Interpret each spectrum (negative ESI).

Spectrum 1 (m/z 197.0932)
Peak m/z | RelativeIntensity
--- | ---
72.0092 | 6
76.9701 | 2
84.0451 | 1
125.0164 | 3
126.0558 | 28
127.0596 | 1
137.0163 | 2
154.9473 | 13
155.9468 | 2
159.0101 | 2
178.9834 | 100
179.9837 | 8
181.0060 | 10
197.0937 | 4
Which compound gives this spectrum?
Fragments with one fitting formula: 126.0558 C6H8NO2-, 72.0092 C2H2NO2-. Formula: undetermined. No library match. The spectrum may be mixed. Observed at 444 s. Collision energy 30.

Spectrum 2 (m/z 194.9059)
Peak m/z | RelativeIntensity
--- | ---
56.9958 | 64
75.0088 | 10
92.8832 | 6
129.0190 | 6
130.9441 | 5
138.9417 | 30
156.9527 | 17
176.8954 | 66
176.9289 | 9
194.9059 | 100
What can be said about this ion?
Mass differences fit H2O to 176.8954. Formula: undetermined. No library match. Observed at 445 s. Collision energy 30.

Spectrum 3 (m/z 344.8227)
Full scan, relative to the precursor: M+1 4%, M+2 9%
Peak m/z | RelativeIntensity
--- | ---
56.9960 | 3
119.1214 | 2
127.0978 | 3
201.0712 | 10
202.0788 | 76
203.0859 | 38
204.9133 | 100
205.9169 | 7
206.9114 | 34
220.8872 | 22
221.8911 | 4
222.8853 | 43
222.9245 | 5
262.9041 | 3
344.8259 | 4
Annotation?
Likely inorganic or metal-containing ion. Confidence 0.65. Observed at 450 s. Collision energy 30.

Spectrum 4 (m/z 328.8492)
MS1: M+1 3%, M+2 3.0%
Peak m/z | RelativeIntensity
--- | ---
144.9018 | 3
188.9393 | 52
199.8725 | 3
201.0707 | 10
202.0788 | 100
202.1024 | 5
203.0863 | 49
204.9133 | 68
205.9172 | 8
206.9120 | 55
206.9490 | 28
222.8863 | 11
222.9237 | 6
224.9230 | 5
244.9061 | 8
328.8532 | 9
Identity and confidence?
Likely inorganic or metal-containing ion. Confidence 0.65. Observed at 451 s. Collision energy 30.

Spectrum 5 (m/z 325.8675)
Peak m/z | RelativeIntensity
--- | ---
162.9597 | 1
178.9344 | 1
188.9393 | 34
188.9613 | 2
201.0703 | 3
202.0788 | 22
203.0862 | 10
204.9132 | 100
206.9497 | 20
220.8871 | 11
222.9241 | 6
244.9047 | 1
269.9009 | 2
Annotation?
Likely inorganic or metal-containing ion. Confidence 0.65. Observed at 451 s. Collision energy 30.

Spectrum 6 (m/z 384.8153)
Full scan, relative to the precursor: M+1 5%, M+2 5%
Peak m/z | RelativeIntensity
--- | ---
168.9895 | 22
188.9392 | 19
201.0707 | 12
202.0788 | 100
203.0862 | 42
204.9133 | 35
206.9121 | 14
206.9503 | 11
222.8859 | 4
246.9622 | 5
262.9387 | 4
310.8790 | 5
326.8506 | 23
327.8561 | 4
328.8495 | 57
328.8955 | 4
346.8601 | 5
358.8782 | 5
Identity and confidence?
Likely inorganic or metal-containing ion. Confidence 0.65. Observed at 451 s. Collision energy 30.

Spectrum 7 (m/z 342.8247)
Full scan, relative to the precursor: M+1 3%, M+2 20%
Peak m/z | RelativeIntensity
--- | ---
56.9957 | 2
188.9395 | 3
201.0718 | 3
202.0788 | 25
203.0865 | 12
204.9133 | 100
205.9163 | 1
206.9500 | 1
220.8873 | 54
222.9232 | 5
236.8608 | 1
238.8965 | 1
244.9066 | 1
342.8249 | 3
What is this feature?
Likely inorganic or metal-containing ion. Confidence 0.80. Observed at 452 s. Collision energy 30.

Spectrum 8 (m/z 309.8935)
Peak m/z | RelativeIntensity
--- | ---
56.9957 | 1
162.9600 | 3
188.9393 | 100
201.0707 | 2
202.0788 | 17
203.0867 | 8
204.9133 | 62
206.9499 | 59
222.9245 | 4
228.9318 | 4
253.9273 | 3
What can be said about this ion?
Likely inorganic or metal-containing ion. Confidence 0.80. Observed at 453 s. Collision energy 30.

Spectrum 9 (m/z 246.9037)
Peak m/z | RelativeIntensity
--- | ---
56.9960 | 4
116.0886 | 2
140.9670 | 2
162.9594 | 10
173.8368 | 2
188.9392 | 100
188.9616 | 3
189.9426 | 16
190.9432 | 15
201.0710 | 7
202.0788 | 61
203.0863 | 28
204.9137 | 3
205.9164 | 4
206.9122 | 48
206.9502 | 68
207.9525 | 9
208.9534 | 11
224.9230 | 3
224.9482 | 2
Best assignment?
Likely inorganic or metal-containing ion. Confidence 0.65. Observed at 453 s. Collision energy 30.

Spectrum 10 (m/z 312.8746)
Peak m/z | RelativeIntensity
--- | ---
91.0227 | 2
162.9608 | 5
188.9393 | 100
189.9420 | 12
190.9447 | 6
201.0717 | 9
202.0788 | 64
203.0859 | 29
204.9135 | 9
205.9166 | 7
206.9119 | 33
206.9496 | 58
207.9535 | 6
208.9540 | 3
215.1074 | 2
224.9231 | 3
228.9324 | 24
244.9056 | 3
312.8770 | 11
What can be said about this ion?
Likely inorganic or metal-containing ion. Confidence 0.65. The spectrum may be mixed. Observed at 454 s. Collision energy 30.

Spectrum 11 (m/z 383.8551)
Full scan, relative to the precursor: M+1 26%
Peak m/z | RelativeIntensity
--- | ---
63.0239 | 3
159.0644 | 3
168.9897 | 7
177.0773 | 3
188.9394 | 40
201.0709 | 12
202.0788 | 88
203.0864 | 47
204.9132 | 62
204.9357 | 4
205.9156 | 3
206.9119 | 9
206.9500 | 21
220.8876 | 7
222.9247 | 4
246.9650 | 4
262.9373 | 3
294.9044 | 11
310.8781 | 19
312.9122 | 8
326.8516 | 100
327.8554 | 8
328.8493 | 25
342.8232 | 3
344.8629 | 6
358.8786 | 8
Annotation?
Likely inorganic or metal-containing ion. Confidence 0.65. Observed at 454 s. Collision energy 30.

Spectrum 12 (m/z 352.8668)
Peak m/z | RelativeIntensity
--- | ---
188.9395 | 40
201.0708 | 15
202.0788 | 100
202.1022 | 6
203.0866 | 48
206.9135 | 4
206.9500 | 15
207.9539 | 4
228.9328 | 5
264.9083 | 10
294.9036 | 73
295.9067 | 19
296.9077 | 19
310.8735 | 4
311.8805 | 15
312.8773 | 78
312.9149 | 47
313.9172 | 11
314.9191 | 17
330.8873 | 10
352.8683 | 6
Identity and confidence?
Likely inorganic or metal-containing ion. Confidence 0.65. Observed at 454 s. Collision energy 30.

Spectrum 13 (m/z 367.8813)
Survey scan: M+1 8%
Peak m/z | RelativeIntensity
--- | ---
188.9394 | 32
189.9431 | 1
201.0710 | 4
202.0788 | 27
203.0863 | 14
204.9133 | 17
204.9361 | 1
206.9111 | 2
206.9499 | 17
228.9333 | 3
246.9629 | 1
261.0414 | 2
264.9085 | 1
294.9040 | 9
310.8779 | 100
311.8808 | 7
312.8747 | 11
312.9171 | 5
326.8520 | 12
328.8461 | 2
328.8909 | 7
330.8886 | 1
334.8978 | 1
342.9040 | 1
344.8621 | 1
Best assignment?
Likely inorganic or metal-containing ion. Confidence 0.65. Observed at 455 s. Collision energy 30.

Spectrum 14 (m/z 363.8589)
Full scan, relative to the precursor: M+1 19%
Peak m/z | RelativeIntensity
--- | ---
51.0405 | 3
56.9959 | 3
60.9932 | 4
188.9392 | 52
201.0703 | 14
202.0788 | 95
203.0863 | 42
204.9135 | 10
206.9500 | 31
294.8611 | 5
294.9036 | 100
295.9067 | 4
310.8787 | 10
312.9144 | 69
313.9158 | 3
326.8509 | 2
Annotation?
Likely inorganic or metal-containing ion. Confidence 0.65. Observed at 459 s. Collision energy 30.

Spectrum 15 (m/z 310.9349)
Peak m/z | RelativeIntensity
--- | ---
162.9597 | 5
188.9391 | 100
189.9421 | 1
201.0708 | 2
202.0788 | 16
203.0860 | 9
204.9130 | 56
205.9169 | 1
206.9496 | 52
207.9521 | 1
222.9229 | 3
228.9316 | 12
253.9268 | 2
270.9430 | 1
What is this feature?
Likely inorganic or metal-containing ion. Confidence 0.80. The spectrum may be mixed. Observed at 459 s. Collision energy 30.

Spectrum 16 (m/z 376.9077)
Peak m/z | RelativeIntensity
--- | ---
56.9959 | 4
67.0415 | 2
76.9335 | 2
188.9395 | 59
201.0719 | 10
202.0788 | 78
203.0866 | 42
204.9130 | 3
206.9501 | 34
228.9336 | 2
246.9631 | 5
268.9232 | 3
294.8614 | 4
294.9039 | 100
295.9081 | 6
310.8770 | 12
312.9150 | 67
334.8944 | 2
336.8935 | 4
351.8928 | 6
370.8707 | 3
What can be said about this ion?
Likely inorganic or metal-containing ion. Confidence 0.80. The spectrum may be mixed. Observed at 461 s. Collision energy 30.

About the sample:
Instrument: Thermo Orbitrap Exploris 120
Preparation in this study: Cells scraped in cold 80% methanol, sonicated, dried under nitrogen, reconstituted; HILIC (BEH Amide) negative-mode Orbitrap Exploris 120, m/z 70-1050, MS2 HCD; pooled QC injected every 10 runs.
Run type: pooled QC
Run details: chromatography: HILIC; ACQUITY UPLC BEH Amide (150 x 2.1 mm, 1.7 μm); material: Tumor cells
Data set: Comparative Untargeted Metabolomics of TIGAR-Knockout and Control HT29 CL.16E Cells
